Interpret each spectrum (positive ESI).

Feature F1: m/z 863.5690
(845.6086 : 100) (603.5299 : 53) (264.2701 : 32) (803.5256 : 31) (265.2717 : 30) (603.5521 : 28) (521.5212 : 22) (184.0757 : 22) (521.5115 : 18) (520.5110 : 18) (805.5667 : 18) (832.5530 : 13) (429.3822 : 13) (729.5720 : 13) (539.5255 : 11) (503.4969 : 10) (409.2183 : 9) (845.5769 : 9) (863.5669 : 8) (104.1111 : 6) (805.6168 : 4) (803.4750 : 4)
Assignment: Best ion formula, uncertain: C45H84O13P+. tR 6.0 min.

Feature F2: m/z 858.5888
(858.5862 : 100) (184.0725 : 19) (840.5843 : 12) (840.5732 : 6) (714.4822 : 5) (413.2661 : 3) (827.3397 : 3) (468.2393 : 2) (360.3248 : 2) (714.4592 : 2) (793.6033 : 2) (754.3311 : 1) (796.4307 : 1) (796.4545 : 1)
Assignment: Best ion formula, uncertain: C46H85NO11P+. A better scan would help confirm this. tR 4.6 min.
Annotated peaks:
- m/z 184.0725 C5H15NO4P+
- m/z 360.3248 C24H42NO+
- m/z 468.2393 C27H34NO6+
- m/z 840.5732 C46H83NO10P+ (loss of H2O)
- m/z 858.5862 precursor

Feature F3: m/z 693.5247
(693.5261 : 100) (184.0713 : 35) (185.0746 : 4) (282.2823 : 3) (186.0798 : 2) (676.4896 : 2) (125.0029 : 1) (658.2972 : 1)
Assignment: The ion is C37H75NO8P+. The selected precursor is its M+1 isotope peak. tR 5.6 min.

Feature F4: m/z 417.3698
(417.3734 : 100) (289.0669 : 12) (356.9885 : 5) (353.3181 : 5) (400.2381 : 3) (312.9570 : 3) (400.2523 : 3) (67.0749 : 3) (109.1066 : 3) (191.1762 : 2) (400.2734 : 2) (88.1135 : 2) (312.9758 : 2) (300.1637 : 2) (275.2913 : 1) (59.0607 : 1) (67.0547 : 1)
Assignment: Best ion formula, uncertain: C28H49O2+. This ion alone may not settle the call. tR 4.0 min.

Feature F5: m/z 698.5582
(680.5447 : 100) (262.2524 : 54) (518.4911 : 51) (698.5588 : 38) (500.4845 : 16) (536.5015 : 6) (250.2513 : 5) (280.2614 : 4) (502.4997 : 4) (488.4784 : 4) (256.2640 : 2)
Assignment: Tentatively the lipid HexCer 34:2;O2 (C40H75NO8, [M+H]+). tR 5.7 min.
Annotated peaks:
- m/z 250.2513 C17H32N+
- m/z 262.2524 C18H32N+
- m/z 280.2614 C18H34NO+
- m/z 500.4845 C34H62NO+ (loss of C6H14O7)
- m/z 518.4911 C34H64NO2+ (loss of C6H12O6)
- m/z 536.5015 C34H66NO3+ (loss of C6H10O5)
- m/z 680.5447 C40H74NO7+ (loss of H2O)
- m/z 698.5588 precursor

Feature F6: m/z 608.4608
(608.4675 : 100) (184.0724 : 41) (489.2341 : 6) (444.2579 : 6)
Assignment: Likely formula C32H66NO7P ([M+H]+, ion C32H67NO7P+). tR 5.0 min.
Annotated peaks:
- m/z 184.0724 C5H15NO4P+
- m/z 608.4675 precursor

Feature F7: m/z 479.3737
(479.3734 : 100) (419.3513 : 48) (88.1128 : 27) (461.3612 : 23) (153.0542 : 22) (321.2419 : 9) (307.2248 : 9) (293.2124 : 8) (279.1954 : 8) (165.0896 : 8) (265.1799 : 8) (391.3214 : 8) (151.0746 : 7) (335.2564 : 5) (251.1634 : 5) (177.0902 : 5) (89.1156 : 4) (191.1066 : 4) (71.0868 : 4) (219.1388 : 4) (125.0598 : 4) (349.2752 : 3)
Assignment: Best ion formula, uncertain: C29H51O5+. The call may need more than this one scan. tR 4.2 min.
Annotated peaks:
- m/z 125.0598 C7H9O2+
- m/z 151.0746 C9H11O2+
- m/z 153.0542 C8H9O3+
- m/z 177.0902 C11H13O2+
- m/z 191.1066 C12H15O2+
- m/z 219.1388 C14H19O2+
- m/z 251.1634 C15H23O3+
- m/z 265.1799 C16H25O3+
- m/z 279.1954 C17H27O3+
- m/z 293.2124 C18H29O3+ (loss of C11H22O2)
- m/z 307.2248 C19H31O3+ (loss of C10H20O2)
- m/z 321.2419 C20H33O3+ (loss of C9H18O2)
- m/z 335.2564 C21H35O3+ (loss of C8H16O2)
- m/z 349.2752 C22H37O3+ (loss of C7H14O2)
- m/z 391.3214 C25H43O3+ (loss of C4H8O2)
- m/z 419.3513 C27H47O3+ (loss of C2H4O2)
- m/z 461.3612 C29H49O4+ (loss of H2O)
- m/z 479.3734 precursor

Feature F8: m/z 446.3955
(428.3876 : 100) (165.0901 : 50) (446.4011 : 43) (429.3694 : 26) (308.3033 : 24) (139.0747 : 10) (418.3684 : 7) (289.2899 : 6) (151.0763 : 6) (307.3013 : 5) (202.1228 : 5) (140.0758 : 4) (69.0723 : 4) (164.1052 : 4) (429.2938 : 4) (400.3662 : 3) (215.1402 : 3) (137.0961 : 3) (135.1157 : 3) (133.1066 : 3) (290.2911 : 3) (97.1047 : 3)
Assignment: Best ion formula, uncertain: C29H52NO2+. A better scan would help confirm this. tR 5.1 min.
Annotated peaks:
- m/z 139.0747 C8H11O2+
- m/z 151.0763 C9H11O2+
- m/z 165.0901 C10H13O2+
- m/z 202.1228 C13H16NO+
- m/z 289.2899 C21H37+ (loss of C8H15NO2)
- m/z 307.3013 C21H39O+ (loss of C8H13NO)
- m/z 418.3684 C27H48NO2+ (loss of C2H4)
- m/z 428.3876 C29H50NO+ (loss of H2O)
- m/z 429.3694 C29H49O2+ (loss of NH3)
- m/z 446.4011 precursor

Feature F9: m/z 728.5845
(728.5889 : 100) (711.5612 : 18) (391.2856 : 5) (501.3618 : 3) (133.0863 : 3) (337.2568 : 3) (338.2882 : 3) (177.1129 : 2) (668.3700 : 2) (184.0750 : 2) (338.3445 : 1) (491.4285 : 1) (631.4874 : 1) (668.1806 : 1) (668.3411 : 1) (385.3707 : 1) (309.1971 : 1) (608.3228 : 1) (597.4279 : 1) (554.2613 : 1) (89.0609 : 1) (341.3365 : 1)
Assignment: Likely formula C38H78O11 ([M+NH4]+, ion C38H82NO11+). tR 4.2 min.
Ranked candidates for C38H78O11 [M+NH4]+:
- CCCCCCCCCCCCCCCCCCOCCOCCOCCOCCOCCOCCOCCOCCOCCOCCO 0.39
- none of these 0.61
Annotated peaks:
- m/z 184.0750 C12H10NO+
- m/z 337.2568 C17H37O6+
- m/z 391.2856 C24H39O4+
- m/z 491.4285 C28H59O6+
- m/z 711.5612 C38H79O11+ (loss of NH3)
- m/z 728.5889 precursor

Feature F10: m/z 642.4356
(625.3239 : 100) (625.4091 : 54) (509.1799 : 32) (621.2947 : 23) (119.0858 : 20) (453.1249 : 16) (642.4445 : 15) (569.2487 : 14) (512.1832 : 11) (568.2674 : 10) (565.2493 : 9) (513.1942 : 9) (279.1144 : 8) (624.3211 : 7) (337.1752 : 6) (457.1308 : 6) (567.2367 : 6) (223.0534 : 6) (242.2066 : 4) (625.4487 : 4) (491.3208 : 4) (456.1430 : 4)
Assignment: Precursor loses NH3 to 625.4091. Low-mass fragments fit 119.0858 C9H11+. tR 4.7 min.

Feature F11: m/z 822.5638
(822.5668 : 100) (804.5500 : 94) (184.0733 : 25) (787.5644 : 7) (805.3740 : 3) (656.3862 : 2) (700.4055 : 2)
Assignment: Probably PC 38:6;O, C46H80NO9P, as [M+H]+. tR 4.4 min.
Annotated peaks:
- m/z 184.0733 C5H15NO4P+
- m/z 804.5500 C46H79NO8P+ (loss of H2O)
- m/z 822.5668 precursor

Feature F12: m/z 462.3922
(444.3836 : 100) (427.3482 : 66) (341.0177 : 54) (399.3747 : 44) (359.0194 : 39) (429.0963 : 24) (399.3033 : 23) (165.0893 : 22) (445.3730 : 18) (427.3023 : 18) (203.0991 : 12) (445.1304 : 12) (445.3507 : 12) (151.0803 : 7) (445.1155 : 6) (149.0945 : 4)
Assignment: Best ion formula, uncertain: C29H52NO3+. This ion alone may not settle the call. tR 5.1 min.

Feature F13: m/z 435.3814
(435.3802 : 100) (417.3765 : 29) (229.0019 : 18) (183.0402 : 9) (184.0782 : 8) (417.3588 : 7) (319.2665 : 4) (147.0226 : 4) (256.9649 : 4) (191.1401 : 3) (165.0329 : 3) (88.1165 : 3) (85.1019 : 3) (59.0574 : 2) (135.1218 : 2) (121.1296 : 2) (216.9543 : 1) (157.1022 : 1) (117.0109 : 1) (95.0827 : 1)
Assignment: Best ion formula, uncertain: C28H51O3+. tR 4.0 min.

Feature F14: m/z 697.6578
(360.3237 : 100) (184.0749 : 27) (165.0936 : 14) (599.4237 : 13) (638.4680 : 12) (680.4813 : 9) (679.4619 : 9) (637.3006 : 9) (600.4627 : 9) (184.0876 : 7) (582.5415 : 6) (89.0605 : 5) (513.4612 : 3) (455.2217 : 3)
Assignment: Best ion formula, uncertain: C44H86N2NaO2+. A better scan would help confirm this. tR 4.6 min.

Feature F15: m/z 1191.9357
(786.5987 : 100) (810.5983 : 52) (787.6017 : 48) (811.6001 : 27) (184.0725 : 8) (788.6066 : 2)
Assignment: Tentatively the lipid PE 68:11 (C73H124NO8P, [M+NH4]+). tR 6.9 min.
Annotated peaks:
- m/z 184.0725 C5H15NO4P+
- m/z 810.5983 C46H85NO8P+

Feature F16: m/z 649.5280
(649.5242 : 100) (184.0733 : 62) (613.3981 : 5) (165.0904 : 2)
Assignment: Probably SM 30:0;O2, C35H73N2O6P, as [M+H]+. tR 4.7 min.
Annotated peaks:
- m/z 184.0733 C5H15NO4P+
- m/z 649.5242 precursor

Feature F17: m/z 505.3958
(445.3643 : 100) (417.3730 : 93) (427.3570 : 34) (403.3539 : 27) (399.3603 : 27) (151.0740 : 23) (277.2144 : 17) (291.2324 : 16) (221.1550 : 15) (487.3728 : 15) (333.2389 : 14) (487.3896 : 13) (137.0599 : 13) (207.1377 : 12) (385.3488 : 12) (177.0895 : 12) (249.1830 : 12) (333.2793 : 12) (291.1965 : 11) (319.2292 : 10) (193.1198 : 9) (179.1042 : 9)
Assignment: Ranked ion formulas (unconfirmed): C30H53N2O4+ 0.11. tR 5.0 min.

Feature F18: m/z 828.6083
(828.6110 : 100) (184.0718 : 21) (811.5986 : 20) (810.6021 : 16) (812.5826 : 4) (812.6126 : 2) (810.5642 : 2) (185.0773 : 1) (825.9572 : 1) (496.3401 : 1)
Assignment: Tentatively the lipid PC 38:3;O (C46H86NO9P, [M+H]+). tR 6.8 min.
Annotated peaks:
- m/z 184.0718 C9H12O4+•
- m/z 810.6021 C46H85NO8P+ (loss of H2O)
- m/z 812.5826 C45H83NO9P+ (loss of CH4)
- m/z 828.6110 precursor

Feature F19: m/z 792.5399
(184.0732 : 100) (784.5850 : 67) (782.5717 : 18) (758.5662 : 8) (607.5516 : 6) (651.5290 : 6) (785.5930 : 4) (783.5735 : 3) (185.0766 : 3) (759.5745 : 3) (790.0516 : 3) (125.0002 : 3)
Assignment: Best ion formula, uncertain: C45H77NO8P+. The selected precursor is its M+2 isotope peak. tR 6.4 min.

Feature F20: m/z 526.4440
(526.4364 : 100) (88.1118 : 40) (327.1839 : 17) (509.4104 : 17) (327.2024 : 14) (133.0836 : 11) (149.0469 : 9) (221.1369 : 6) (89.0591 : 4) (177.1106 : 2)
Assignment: Low-mass fragments fit 89.0591 C4H9O2+, 88.1118 C5H14N+. tR 4.1 min.

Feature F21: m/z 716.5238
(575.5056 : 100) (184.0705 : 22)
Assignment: Best ion formula, uncertain: C39H75NO8P+. tR 6.3 min.
Annotated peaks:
- m/z 575.5056 C37H67O4+ (loss of C2H8NO4P)

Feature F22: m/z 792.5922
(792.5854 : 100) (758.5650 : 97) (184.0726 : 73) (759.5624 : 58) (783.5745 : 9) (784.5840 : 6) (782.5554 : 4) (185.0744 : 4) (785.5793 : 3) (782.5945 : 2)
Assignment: Probably PC O-38:6, C46H82NO7P, as [M+H]+. tR 6.3 min.
Annotated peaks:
- m/z 184.0726 C5H15NO4P+
- m/z 758.5650 C46H79O6P+•
- m/z 792.5854 precursor

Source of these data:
Organism: Homo sapiens
Material: plasma
Clinical group: metabolic syndrome
Time: visit 3
Data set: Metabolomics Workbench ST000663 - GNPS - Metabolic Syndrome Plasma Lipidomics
